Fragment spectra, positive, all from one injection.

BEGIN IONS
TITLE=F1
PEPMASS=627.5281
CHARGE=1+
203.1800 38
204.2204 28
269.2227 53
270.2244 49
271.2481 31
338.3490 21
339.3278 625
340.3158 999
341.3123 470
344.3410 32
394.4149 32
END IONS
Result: Ion formula probably C41H69O4+. The selected precursor is its M+2 isotope peak. tR 924 s.

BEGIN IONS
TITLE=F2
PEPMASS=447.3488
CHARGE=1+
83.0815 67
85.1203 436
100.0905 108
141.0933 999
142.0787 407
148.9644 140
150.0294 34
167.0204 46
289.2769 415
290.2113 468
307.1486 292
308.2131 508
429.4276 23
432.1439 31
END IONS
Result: Ion formula probably C28H47O4+. This scan alone may not settle the call. Some main peaks are unassigned, so the spectrum may be mixed. tR 929 s.

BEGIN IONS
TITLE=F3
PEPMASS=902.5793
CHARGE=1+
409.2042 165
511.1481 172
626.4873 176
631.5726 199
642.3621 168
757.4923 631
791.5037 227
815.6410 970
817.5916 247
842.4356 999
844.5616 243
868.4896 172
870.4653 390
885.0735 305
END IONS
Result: Ion formula probably C47H85NO13P+. Some main peaks are unassigned, so the spectrum may be mixed. tR 933 s.

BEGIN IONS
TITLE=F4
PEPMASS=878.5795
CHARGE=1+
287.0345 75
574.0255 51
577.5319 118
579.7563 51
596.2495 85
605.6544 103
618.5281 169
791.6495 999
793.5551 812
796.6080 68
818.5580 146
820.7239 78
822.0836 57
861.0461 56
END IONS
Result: Ion formula probably C45H85NO13P+. This scan alone may not settle the call. tR 939 s.

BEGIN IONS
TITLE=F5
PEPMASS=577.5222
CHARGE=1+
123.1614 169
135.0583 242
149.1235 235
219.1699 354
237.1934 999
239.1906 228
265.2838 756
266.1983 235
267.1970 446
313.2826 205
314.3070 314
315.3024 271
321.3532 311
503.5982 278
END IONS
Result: Ion formula C37H69O4+; adduct and structure open. This scan alone may not settle the call. Some main peaks are unassigned, so the spectrum may be mixed. tR 941 s.

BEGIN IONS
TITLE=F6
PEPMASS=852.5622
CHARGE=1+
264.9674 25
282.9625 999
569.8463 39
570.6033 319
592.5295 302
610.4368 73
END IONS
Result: Ion formula probably C43H83NO13P+. This scan alone may not settle the call. tR 943 s.

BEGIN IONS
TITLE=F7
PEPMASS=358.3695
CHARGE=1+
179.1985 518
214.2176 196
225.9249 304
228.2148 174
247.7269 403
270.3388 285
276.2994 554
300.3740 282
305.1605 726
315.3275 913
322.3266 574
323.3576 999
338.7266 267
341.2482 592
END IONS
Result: Ion formula C22H48NO2+; adduct and structure open. tR 955 s.

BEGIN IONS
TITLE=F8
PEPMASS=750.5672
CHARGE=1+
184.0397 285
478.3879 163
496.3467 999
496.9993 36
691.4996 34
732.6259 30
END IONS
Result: Ion formula probably C40H81NO9P+. This scan alone may not settle the call. tR 956 s.

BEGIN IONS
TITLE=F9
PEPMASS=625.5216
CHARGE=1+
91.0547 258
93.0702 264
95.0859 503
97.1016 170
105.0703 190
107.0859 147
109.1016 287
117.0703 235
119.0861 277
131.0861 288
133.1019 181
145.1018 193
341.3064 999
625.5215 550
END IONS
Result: Ion formula probably C41H69O4+. tR 957 s.
Assigned peaks: 625.5215: C41H69O4+ precursor | 341.3064: C21H41O3+ | 145.1018: C11H13+ | 133.1019: C10H13+ | 131.0861: C10H11+ | 119.0861: C9H11+ | 117.0703: C9H9+ | 109.1016: C8H13+ | 107.0859: C8H11+ | 105.0703: C8H9+ | 97.1016: C7H13+ | 95.0859: C7H11+ | 93.0702: C7H9+ | 91.0547: C7H7+

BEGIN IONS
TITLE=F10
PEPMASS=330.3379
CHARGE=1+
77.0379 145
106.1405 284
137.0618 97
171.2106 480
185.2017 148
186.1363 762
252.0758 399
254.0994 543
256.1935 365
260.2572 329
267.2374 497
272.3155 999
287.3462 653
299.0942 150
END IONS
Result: Ion formula probably C20H44NO2+. Some main peaks are unassigned, so the spectrum may be mixed. tR 960 s.

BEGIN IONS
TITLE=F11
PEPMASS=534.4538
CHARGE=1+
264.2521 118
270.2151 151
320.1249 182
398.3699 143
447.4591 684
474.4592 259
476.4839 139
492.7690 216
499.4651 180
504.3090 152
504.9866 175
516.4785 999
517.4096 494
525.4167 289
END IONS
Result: Ion formula probably C33H60NO4+. Some main peaks are unassigned, so the spectrum may be mixed. tR 961 s.

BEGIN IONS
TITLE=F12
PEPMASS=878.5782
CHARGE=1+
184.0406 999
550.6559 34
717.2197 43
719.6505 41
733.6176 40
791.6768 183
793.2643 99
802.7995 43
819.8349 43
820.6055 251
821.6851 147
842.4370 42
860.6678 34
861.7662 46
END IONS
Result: Ion formula probably C45H85NO13P+. tR 963 s.
Assigned peaks: 184.0406: C11H6NO2+

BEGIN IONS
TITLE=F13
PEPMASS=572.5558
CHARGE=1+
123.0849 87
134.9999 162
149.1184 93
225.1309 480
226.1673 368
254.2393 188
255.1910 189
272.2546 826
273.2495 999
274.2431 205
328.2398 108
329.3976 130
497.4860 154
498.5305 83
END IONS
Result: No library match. No confident formula. Low-mass fragments fit 149.1184 C7H17O3+. tR 976 s.

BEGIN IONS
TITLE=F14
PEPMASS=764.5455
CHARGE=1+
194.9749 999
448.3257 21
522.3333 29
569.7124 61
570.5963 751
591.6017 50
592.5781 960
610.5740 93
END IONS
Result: Ion formula probably C40H79NO10P+. This scan alone may not settle the call. tR 977 s.

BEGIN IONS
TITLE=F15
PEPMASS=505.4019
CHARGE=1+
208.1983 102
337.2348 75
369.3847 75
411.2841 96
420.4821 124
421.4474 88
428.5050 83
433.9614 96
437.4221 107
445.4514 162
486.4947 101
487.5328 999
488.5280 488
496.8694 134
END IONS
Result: Ion formula probably C30H53N2O4+. This scan alone may not settle the call. Some main peaks are unassigned, so the spectrum may be mixed. tR 980 s.

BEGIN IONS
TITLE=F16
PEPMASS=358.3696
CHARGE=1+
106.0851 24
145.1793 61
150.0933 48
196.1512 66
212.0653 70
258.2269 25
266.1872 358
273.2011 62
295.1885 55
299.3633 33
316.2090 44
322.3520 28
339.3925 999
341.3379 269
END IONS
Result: Ion formula C22H48NO2+; adduct and structure open. tR 982 s.

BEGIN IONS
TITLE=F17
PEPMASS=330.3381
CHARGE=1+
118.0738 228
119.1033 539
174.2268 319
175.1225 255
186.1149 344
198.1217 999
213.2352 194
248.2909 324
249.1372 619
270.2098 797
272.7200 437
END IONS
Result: C20H44NO2+; most likely C20H40O2 as [M+NH4]+. No structure assigned. Some main peaks are unassigned, so the spectrum may be mixed. tR 986 s.

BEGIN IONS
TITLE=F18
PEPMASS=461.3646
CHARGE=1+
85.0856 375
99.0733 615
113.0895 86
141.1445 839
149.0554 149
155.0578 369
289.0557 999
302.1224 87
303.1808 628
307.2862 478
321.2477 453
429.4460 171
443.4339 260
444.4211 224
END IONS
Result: Ion formula C29H49O4+; adduct and structure open. This scan alone may not settle the call. Some main peaks are unassigned, so the spectrum may be mixed. tR 988 s.

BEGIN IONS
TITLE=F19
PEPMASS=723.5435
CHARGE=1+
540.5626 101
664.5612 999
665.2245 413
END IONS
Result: Ion formula C39H77N2NaO6P+; adduct and structure open. This scan alone may not settle the call. tR 990 s.

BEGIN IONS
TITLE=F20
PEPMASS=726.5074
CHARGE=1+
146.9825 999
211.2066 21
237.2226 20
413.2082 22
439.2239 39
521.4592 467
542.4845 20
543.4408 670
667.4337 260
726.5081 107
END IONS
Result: C38H74NNaO8P+; most likely C38H74NO8P as [M+Na]+. No structure assigned. Class: Glycerophospholipids. tR 991 s.
Assigned peaks: 726.5081: C38H74NNaO8P+ precursor | 667.4337: C35H65NaO8P+ (loss of C3H9N) | 543.4408: C33H60NaO4+ (loss of C5H14NO4P) | 521.4592: C33H61O4+ | 146.9825: C2H5NaO4P+

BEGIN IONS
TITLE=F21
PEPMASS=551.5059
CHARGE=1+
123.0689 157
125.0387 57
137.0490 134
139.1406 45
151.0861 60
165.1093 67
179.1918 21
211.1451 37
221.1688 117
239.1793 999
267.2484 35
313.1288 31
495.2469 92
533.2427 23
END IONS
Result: Ion formula probably C35H67O4+. This scan alone may not settle the call. tR 999 s.

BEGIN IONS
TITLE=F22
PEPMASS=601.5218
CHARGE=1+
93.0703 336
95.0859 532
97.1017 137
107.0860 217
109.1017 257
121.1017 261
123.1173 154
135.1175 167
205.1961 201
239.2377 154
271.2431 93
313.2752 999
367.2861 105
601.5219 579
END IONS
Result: Ion formula probably C39H69O4+. tR 999 s.
Assigned peaks: 601.5219: C39H69O4+ precursor | 367.2861: C22H39O4+ | 313.2752: C19H37O3+ | 271.2431: C20H31+ | 239.2377: C16H31O+ | 205.1961: C15H25+ | 135.1175: C10H15+ | 123.1173: C9H15+ | 121.1017: C9H13+ | 109.1017: C8H13+ | 107.0860: C8H11+ | 97.1017: C7H13+ | 95.0859: C7H11+ | 93.0703: C7H9+

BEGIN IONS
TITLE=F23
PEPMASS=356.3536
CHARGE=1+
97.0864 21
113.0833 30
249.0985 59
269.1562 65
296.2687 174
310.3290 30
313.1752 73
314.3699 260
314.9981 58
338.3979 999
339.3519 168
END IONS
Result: Ion formula C22H46NO2+; adduct and structure open. Some main peaks are unassigned, so the spectrum may be mixed. tR 1010 s.

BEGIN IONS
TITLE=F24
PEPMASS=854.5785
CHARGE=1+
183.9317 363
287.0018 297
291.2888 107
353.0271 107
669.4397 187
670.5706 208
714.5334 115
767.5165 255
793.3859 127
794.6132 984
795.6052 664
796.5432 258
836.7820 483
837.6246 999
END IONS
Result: Ion formula probably C43H85NO13P+. This scan alone may not settle the call. tR 1011 s.

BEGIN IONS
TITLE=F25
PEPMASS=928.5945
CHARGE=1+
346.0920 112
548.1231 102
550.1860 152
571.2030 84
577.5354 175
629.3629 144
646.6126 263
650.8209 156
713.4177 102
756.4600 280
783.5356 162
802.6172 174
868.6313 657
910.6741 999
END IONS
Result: Ion formula probably C49H87NO13P+. tR 1013 s.

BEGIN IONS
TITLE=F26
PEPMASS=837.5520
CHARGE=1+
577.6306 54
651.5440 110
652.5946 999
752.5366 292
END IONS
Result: Likely the lipid PI 34:1 (C43H81O13P, [M+H]+). Another ion of the same compound would help confirm this. tR 1013 s.
Assigned peaks: 651.5440: C36H75O9+ (loss of C7H7O4P)

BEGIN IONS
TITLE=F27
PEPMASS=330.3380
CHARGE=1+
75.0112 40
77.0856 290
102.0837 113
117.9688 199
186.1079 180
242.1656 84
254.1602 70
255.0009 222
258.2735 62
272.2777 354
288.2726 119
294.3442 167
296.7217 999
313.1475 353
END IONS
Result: Ion formula probably C20H44NO2+. Some main peaks are unassigned, so the spectrum may be mixed. tR 1015 s.

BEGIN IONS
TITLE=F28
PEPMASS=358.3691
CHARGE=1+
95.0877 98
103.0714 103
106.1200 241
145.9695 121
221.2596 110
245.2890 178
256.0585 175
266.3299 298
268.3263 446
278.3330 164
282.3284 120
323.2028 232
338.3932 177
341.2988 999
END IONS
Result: Ion formula probably C22H48NO2+. Some main peaks are unassigned, so the spectrum may be mixed. tR 1016 s.

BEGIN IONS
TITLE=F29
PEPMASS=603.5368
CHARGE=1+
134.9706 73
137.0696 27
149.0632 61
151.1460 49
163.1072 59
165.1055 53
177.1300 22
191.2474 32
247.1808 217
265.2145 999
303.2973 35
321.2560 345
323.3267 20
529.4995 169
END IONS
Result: Ion formula probably C39H71O4+. tR 1017 s.

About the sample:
Sample origin: Homo sapiens
Mass spectrometer: LTQ Orbitrap Velos
Sample: time: 48 h; material: cells; strain: HEK293T; treatment: viral protein orf7b plasmid
Study: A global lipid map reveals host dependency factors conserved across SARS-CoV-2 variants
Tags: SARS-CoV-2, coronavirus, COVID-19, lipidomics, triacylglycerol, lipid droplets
